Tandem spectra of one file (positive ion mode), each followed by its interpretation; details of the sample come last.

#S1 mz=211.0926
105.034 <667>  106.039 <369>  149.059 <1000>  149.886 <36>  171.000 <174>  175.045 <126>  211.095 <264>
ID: Unknown. tR 1.5 min.

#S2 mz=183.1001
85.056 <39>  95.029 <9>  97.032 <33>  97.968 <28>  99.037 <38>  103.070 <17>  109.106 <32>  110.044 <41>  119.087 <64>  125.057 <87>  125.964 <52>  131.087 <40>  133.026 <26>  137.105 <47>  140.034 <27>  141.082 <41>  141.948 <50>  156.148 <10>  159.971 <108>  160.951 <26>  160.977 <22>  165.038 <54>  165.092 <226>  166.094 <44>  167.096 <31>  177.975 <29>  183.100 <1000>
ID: Ion formula C10H15O3+; adduct and structure open. This scan alone may not settle the call. tR 1.8 min.

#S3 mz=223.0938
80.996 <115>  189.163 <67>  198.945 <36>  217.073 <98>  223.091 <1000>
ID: Tentative composition C10H16NaO4+. This scan alone may not settle the call. tR 1.8 min.

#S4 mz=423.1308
95.046 <66>  139.039 <130>[C7H7O3+]  140.049 <54>  166.049 <54>  179.056 <46>[C6H11O6+]  180.987 <77>  181.078 <48>  184.093 <39>  199.009 <57>[C4H7O9+]  211.088 <87>  234.050 <62>  237.047 <41>  241.041 <51>  261.121 <45>  262.115 <51>  265.179 <60>  267.136 <51>[C18H19O2+]  282.113 <23>  291.023 <111>  291.086 <1000>[C15H15O6+]  292.049 <25>  292.090 <210>  293.103 <86>[C15H17O6+]  311.119 <48>  331.217 <64>  339.229 <40>  349.175 <37>  355.167 <55>  365.145 <32>  369.094 <38>  381.400 <20>  386.307 <27>  421.142 <55>
ID: Tentative composition C20H23O10+. (p = 0.54). tR 1.6 min.

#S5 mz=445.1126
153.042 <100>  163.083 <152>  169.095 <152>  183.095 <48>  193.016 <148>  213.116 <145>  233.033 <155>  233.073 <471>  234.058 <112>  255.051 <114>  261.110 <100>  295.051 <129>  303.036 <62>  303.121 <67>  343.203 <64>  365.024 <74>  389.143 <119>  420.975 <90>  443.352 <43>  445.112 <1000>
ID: Tentative composition C20H22NaO10+. Another ion of the same compound would help confirm this. tR 1.8 min.

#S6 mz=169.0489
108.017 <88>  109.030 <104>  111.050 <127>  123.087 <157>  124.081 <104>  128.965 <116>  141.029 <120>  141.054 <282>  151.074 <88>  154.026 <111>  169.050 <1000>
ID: Tentative composition C8H9O4+. tR 1.9 min.

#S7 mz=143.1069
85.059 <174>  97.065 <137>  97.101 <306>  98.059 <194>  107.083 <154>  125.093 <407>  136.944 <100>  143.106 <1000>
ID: Ion formula C8H15O2+; adduct and structure open. This scan alone may not settle the call. tR 1.5 min.

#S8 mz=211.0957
91.051 <82>  105.009 <100>  105.033 <385>[C7H5O+ benzoyl]  106.038 <145>  111.111 <109>  115.060 <100>  149.017 <70>  149.059 <1000>[C9H9O2+ (C2H6O2 lost)]  150.061 <146>  162.010 <64>  165.090 <82>[C10H13O2+ (CH2O2 lost)]  170.982 <80>  193.128 <211>
ID: Likely 2-(2-Hydroxyethoxy)ethyl benzoate, O=C(OCCOCCO)c1ccccc1 (C11H14O4, [M+H]+). Class: Benzene and substituted derivatives. This scan alone may not settle the call. (p = 0.77). tR 1.5 min.
Chance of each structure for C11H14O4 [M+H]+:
2-(2-Hydroxyethoxy)ethyl benzoate, O=C(OCCOCCO)c1ccccc1 (0.77)
something else (0.23)

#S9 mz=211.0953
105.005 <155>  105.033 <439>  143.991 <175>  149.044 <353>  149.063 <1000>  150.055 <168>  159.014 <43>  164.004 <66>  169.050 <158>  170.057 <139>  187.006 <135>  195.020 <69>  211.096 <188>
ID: Ion formula C11H15O4+; adduct and structure open. This scan alone may not settle the call. Much of the strong signal is not assigned to this ion. tR 1.8 min.

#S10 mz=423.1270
122.896 <71>  123.043 <95>[C7H7O2+]  139.017 <83>  139.050 <180>  140.000 <101>  140.042 <68>  165.056 <375>[C9H9O3+]  166.068 <57>  180.988 <109>  207.053 <74>  211.033 <77>  233.029 <60>[C8H9O8+]  233.081 <77>[C13H13O4+]  261.125 <88>  264.789 <27>  265.088 <60>[C17H13O3+]  266.065 <91>  267.004 <34>  267.121 <57>[C14H19O5+]  271.079 <42>[C12H15O7+]  284.015 <43>  291.051 <167>[C14H11O7+]  291.087 <1000>[C15H15O6+]  292.092 <222>  296.910 <28>  337.105 <67>  347.033 <64>  355.199 <57>  356.144 <54>  365.129 <74>
ID: Likely formula C20H22O10 ([M+H]+, ion C20H23O10+). (p = 0.80). tR 1.5 min.
Chance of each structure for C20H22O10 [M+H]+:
Oc1ccc(C2Oc3cc(OC4OCC(O)C(O)C4O)cc(O)c3CC2O)cc1O (0.08)
OCC1OC(Oc2cc(O)c3c(c2)OC(c2ccc(O)c(O)c2)C(O)C3)C(O)C1O (0.07)
Oc1ccc(C2Oc3c(c(O)cc(O)c3C3OCC(O)C(O)C3O)CC2O)cc1O (0.03)
something else (0.82)

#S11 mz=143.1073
85.066 <170>[C5H9O+ (C3H6O lost)]  97.098 <126>  125.098 <866>[C8H13O+ (H2O lost)]  127.040 <55>  143.108 <1000>[C8H15O2+ precursor]
ID: Likely formula C8H14O2 ([M+H]+, ion C8H15O2+). (p = 0.84). tR 1.5 min.
Chance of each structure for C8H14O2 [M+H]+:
gamma-Octanolactone, CCCCC1CCC(=O)O1 (0.26)
2,2,4,5-tetramethyloxolan-3-one, CC1OC(C)(C)C(=O)C1C (0.07)
2,2,4,4-tetramethyloxolan-3-one, CC1(C)COC(C)(C)C1=O (0.04)
something else (0.63)

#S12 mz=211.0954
105.034 <655>[C7H5O+ benzoyl]  149.008 <130>  149.026 <183>  149.061 <1000>[C9H9O2+ (C2H6O2 lost)]  169.015 <106>  173.054 <79>  178.999 <70>  193.169 <64>  195.108 <64>  209.056 <94>  209.089 <111>
ID: Likely 2-(2-Hydroxyethoxy)ethyl benzoate, O=C(OCCOCCO)c1ccccc1 (C11H14O4, [M+H]+). Class: Benzene and substituted derivatives. This scan alone may not settle the call. (p = 0.71). tR 1.5 min.
Chance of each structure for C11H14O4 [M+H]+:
2-(2-Hydroxyethoxy)ethyl benzoate, O=C(OCCOCCO)c1ccccc1 (0.71)
something else (0.29)

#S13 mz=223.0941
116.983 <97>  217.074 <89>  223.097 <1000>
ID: Tentative composition C10H16NaO4+. This scan alone may not settle the call. tR 1.8 min.

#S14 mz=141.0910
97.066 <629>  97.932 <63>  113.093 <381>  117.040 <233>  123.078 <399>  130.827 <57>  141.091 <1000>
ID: Ion formula C8H13O2+; adduct and structure open. This scan alone may not settle the call. tR 1.6 min.

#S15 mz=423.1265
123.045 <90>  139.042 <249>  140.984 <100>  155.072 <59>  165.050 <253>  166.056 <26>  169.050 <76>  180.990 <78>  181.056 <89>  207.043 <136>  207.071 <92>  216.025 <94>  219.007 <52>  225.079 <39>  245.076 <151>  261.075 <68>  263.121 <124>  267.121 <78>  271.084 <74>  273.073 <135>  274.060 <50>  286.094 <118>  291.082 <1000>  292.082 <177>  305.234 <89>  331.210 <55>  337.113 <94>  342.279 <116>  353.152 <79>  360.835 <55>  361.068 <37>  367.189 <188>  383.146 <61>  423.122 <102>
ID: Likely formula C20H22O10 ([M+H]+, ion C20H23O10+). Much of the strong signal is not assigned to this ion. tR 1.5 min.

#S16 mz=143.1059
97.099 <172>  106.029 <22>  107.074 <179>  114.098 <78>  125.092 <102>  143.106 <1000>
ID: Likely formula C8H14O2 ([M+H]+, ion C8H15O2+). tR 1.5 min.

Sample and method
Source given for the study: environmental samples
Mass spectrometer: maXis
Material: soil swab near human cadaver
Treatment: cadaver decomposition
Setting: temperate forest facility
Method: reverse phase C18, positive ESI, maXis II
Project: Postmortem interval prediction using metabolomics - Soil samples during body decomposition
Repository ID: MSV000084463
